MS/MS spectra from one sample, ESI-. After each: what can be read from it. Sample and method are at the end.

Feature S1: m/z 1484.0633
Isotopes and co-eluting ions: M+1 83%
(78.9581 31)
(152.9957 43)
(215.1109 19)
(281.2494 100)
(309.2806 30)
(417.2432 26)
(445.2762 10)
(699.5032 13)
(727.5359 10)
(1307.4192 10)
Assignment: Ion C83H153O17P2-, likely [M-H]- of C83H154O17P2; structure open. Likely class: Glycerophospholipids. Elutes at 17.3 min. Energy setting: 25.
Annotated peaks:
152.9957 = C3H6O5P-
281.2494 = C18H33O2-
309.2806 = C20H37O2-
417.2432 = C21H38O6P-
445.2762 = C30H37O3-

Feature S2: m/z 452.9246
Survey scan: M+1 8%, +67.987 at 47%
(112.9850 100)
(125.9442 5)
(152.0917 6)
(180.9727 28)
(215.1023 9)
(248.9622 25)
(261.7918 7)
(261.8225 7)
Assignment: Reads as inorganic or metal-containing ion. Elutes at 17.1 min. Energy setting: 25.

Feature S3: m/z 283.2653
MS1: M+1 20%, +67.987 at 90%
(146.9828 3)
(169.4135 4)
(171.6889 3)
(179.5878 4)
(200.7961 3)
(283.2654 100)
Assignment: Best ion formula, uncertain: C18H35O2-. A better scan would help confirm this. Elutes at 17.2 min. Energy setting: 25.

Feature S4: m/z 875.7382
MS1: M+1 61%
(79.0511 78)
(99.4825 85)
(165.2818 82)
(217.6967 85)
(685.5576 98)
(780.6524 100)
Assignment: Best ion formula, uncertain: C54H99O8-. Elutes at 17.3 min. Energy setting: 25.

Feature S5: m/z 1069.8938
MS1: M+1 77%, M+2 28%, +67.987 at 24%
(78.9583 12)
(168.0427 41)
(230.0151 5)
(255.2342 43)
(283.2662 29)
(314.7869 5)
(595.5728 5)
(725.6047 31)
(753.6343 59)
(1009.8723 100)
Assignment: Best ion formula, uncertain: C62H122N2O9P-. Elutes at 17.2 min. Energy setting: 25.
Annotated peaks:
168.0427 = C4H11NO4P-
255.2342 = C16H31O2-
1009.8723 = C60H118N2O7P- (C2H4O2 lost)
Candidates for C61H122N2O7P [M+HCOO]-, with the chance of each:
CCCCCCCCCCCCCC=CC(OC(=O)CCCCCCCCCCCCCCC)C(COP(=O)(O)OCC[N+](C)(C)C)NC(=O)CCCCCCCCCCCCCCCCCCCCC (0.07)
CCCCCCCCCCCC=CC(OC(=O)CCCCCCCCCCCCCCC)C(COP(=O)(O)OCC[N+](C)(C)C)NC(=O)CCCCCCCCCCCCCCCCCCCCCCC (0.05)
none of these (0.88)

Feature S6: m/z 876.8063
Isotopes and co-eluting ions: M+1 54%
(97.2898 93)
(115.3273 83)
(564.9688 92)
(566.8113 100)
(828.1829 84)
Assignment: Best ion formula, uncertain: C55H106NO6-. A better scan would help confirm this. Some main peaks are unassigned, so the spectrum may be mixed. Elutes at 17.4 min. Energy setting: 25.

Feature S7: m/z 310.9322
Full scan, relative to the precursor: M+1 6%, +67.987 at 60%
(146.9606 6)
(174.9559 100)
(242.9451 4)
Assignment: Reads as inorganic or metal-containing ion. Elutes at 17.1 min. Energy setting: 25.

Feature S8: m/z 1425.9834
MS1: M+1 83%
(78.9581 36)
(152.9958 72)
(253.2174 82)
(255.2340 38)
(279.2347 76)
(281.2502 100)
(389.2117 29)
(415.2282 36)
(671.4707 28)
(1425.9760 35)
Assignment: Best ion formula, uncertain: C79H143O17P2-. Elutes at 17.3 min. Energy setting: 25.
Annotated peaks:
152.9958 = C3H6O5P-
253.2174 = C16H29O2-
255.2340 = C16H31O2-
279.2347 = C18H31O2-
281.2502 = C18H33O2-
389.2117 = C19H34O6P-
415.2282 = C28H31O3-
1425.9760 = C79H143O17P2- precursor

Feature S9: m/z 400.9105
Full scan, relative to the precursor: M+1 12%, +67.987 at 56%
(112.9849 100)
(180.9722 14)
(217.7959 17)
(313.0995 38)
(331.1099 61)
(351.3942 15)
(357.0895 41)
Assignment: Reads as inorganic or metal-containing ion. Elutes at 17.2 min. Energy setting: 25.

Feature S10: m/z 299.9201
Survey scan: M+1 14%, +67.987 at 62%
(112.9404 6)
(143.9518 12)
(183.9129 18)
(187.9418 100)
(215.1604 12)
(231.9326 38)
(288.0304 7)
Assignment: Reads as inorganic or metal-containing ion. Elutes at 17.2 min. Energy setting: 25.

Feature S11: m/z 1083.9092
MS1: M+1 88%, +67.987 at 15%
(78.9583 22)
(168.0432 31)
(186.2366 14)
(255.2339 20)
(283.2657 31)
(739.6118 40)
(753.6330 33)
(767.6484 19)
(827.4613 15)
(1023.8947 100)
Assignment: Ion C63H124N2O9P-, likely [M+HCOO]- of C62H123N2O7P; structure open. Elutes at 17.2 min. Energy setting: 25.

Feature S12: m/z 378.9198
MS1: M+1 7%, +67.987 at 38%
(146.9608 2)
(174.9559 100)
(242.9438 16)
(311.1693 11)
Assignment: Reads as inorganic or metal-containing ion. Elutes at 17.2 min. Energy setting: 25.

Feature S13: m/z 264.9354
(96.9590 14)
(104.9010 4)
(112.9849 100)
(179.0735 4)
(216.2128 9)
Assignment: Reads as inorganic or metal-containing ion. The spectrum may be mixed. Elutes at 17.2 min. Energy setting: 25.

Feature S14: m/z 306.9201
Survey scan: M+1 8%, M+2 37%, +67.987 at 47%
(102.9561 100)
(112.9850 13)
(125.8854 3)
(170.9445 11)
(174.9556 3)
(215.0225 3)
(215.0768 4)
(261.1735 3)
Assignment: Reads as inorganic or metal-containing ion. Elutes at 17.1 min. Energy setting: 25.

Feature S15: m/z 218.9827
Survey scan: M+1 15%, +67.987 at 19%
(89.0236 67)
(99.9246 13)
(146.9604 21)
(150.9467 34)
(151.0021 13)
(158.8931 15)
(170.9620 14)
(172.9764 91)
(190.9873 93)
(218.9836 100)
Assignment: Reads as inorganic or metal-containing ion. Elutes at 17.1 min. Energy setting: 25.

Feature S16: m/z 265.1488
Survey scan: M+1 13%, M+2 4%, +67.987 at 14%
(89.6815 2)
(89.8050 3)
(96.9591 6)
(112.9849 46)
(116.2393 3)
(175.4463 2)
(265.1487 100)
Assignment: Best ion formula, uncertain: C12H25O4S-. Elutes at 17.4 min. Energy setting: 25.

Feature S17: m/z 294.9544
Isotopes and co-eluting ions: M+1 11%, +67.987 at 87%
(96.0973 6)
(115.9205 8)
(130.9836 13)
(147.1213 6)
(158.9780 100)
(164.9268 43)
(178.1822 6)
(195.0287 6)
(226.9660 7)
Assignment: Reads as inorganic or metal-containing ion. Elutes at 17.2 min. Energy setting: 25.

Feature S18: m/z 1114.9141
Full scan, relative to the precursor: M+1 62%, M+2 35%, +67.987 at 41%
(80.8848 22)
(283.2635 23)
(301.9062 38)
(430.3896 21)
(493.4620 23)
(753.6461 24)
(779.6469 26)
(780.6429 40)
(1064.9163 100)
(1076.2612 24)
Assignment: Best ion formula, uncertain: C72H121O8-. The selected precursor is its M+1 isotope peak. Elutes at 17.4 min. Energy setting: 25.

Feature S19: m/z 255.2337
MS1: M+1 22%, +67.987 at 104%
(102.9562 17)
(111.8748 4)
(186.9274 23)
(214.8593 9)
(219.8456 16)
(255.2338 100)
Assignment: Best ion formula, uncertain: C16H31O2-. May be an in-source fragment. Elutes at 17.2 min. Energy setting: 25.

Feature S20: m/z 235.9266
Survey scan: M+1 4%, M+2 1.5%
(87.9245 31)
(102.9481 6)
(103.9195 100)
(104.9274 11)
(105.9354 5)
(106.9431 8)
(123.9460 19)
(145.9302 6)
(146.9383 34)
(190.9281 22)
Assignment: Reads as inorganic or metal-containing ion. Elutes at 17.4 min. Energy setting: 25.

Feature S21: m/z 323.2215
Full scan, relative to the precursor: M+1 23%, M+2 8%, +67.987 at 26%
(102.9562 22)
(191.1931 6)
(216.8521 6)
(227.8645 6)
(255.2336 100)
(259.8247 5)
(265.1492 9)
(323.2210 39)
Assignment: Best ion formula, uncertain: C17H32NaO4-. Another ion of the same compound would help confirm this. Elutes at 17.4 min. Energy setting: 25.
Annotated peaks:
255.2336 = C16H31O2- (CHNaO2 lost)
323.2210 = C17H32NaO4- precursor

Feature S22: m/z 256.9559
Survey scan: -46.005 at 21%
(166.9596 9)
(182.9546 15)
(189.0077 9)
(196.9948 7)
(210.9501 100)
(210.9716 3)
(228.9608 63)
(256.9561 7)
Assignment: Reads as inorganic or metal-containing ion. Elutes at 17.3 min. Energy setting: 25.

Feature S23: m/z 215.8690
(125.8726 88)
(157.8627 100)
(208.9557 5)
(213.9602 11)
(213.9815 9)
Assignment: Reads as inorganic or metal-containing ion. A better scan would help confirm this. Elutes at 17.2 min. Energy setting: 25.

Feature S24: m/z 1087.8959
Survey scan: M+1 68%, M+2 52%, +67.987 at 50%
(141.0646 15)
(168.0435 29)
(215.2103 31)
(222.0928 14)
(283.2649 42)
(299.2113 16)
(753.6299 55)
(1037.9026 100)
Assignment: Best ion formula, uncertain: C70H119O8-. A better scan would help confirm this. Some main peaks are unassigned, so the spectrum may be mixed. Elutes at 17.4 min. Energy setting: 25.

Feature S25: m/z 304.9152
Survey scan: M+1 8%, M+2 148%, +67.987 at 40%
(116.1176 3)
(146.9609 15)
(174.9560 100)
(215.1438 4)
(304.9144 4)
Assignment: Reads as inorganic or metal-containing ion. Elutes at 17.2 min. Energy setting: 25.

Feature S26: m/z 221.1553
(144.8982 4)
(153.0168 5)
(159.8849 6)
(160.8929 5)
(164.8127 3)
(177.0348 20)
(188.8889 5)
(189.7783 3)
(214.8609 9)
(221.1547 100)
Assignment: Ion formula C14H21O2-; adduct and structure open. May be an in-source fragment. The spectrum may be mixed. Elutes at 17.2 min. Energy setting: 25.

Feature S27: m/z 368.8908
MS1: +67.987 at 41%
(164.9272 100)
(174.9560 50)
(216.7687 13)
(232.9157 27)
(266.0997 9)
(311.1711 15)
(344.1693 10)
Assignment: Reads as inorganic or metal-containing ion. Elutes at 17.2 min. Energy setting: 25.

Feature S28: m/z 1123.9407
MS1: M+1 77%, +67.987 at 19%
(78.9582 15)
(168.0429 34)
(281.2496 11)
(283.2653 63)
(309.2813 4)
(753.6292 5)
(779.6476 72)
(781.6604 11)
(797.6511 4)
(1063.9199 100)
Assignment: Best ion formula, uncertain: C66H128N2O9P-. Elutes at 17.4 min. Energy setting: 25.
Annotated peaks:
168.0429 = C4H11NO4P-
281.2496 = C18H33O2-
283.2653 = C18H35O2-
779.6476 = C46H88N2O5P-
1063.9199 = C64H124N2O7P- (C2H4O2 lost)
Candidates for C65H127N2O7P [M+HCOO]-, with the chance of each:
CCCCCCCCC=CCCCCCCCCCCCCCC(=O)NC(COP(=O)([O-])OCC[N+](C)(C)C)C(C=CCCCCCCCCCCCCC)OC(=O)CCCCCCCCCCCCCCCCC (0.11)
CCCCCCCCC=CCCCCCCCCCCCCCCCC(=O)NC(COP(=O)([O-])OCC[N+](C)(C)C)C(C=CCCCCCCCCCCC)OC(=O)CCCCCCCCCCCCCCCCC (0.08)
none of these (0.81)

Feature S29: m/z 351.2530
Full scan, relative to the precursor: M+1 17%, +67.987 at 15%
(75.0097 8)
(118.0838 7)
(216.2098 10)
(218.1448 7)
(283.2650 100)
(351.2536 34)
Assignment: Best ion formula, uncertain: C19H36NaO4-. Another ion of the same compound would help confirm this. Elutes at 17.4 min. Energy setting: 25.
Annotated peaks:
75.0097 = C2H3O3-
283.2650 = C18H35O2- (CHNaO2 lost)
351.2536 = C19H36NaO4- precursor

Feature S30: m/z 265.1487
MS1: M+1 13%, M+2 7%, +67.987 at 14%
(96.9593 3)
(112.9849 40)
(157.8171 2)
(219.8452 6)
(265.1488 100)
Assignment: Best ion formula, uncertain: C12H25O4S-. Elutes at 17.2 min. Energy setting: 25.

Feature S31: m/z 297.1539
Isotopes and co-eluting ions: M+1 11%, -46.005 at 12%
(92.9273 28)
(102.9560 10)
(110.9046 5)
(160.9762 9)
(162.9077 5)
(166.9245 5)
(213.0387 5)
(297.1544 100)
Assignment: Reads as inorganic or metal-containing ion. Elutes at 17.1 min. Energy setting: 25.

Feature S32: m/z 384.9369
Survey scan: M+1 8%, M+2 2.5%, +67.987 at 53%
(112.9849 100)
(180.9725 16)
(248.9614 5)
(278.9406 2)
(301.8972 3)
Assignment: Probably not a sample metabolite as such: salt cluster ion, C6O6F9Na2-. Elutes at 17.2 min. Energy setting: 25.

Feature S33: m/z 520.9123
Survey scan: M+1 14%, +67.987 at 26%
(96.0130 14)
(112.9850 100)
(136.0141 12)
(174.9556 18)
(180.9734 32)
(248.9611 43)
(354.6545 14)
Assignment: Reads as inorganic or metal-containing ion. Elutes at 17.2 min. Energy setting: 25.

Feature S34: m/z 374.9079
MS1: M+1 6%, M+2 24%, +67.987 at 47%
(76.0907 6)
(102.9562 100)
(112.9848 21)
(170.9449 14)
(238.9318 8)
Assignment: Probably not a sample metabolite as such: salt cluster ion, C5H5O10ClNa5-. Elutes at 17.2 min. Energy setting: 25.

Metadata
Organism or sample type: Homo sapiens
Instrument: ABI Sciex 6600 TripleTOF
Preparation in this study: Cells washed with PBS, extracted with cold methanol/acetonitrile (1:1), dried, redissolved in acetonitrile/water; HILIC (BEH Amide) with ammonium acetate/hydroxide and acetonitrile gradient; AB Sciex 6600 TripleTOF, positive and negative modes.
Strain: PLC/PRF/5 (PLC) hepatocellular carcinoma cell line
Genotype: circLARP2 knockout
Material: Cultured cells
Run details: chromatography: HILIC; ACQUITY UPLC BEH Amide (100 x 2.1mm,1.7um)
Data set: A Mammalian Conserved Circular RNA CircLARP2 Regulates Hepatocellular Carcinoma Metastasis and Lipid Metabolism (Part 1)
